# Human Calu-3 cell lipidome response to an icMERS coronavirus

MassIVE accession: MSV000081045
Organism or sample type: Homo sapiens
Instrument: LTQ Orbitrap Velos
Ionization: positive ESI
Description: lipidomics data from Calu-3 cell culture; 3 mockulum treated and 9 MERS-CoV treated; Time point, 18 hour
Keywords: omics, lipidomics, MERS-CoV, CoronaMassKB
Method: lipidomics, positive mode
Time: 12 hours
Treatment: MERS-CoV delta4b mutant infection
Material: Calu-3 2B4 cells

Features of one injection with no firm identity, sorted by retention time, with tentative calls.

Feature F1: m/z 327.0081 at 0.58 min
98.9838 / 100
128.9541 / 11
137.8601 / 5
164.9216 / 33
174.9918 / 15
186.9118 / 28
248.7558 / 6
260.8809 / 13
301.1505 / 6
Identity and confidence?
Ion formula probably C9H19Cl3O4P+. (p = 0.57).
Chance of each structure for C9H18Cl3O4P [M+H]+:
Tris(1-chloro-2-propyl)phosphate, CC(CCl)OP(=O)(OC(C)CCl)OC(C)CCl 20%
none of these 80%

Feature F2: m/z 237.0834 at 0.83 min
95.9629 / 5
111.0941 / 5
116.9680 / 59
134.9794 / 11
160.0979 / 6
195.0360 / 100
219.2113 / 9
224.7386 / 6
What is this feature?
Likely calcium adduct ion: CaC8H21O3S+. (p = 0.93)

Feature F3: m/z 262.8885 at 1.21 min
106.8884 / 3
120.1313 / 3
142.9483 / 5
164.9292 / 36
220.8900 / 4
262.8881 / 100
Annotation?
Likely inorganic or metal-containing ion. (p = 0.80)

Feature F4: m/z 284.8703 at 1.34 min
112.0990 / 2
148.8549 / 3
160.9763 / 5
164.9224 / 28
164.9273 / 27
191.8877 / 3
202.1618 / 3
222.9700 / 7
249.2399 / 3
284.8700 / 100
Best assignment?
Likely inorganic or metal-containing ion. (p = 0.80)

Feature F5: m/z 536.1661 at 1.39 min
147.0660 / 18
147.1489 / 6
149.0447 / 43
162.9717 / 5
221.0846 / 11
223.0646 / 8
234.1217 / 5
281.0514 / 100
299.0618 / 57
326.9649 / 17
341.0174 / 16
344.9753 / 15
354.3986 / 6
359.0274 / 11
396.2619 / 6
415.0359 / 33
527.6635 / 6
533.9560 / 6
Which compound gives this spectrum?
Low-mass fragments fit 149.0447 C5H9O5+, 147.1489 C7H19N2O+.

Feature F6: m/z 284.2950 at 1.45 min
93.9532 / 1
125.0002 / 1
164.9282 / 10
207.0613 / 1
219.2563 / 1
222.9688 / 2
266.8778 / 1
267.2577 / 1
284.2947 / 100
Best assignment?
Ion formula probably C18H38NO+. This scan alone may not settle the call.

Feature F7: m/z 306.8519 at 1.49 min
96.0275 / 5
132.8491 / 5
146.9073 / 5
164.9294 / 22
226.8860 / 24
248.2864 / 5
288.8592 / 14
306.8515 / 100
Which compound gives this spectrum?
Likely inorganic or metal-containing ion. This scan alone may not settle the call. (p = 0.78)

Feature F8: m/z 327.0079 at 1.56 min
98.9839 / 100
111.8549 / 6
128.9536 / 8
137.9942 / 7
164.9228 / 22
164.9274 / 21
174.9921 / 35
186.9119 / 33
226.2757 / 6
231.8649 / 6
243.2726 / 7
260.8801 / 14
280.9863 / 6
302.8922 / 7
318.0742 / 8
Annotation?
Ion formula probably C9H19Cl3O4P+. (p = 0.57).
Chance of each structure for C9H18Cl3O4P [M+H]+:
Tris(1-chloro-2-propyl)phosphate, CC(CCl)OP(=O)(OC(C)CCl)OC(C)CCl 20%
none of these 80%
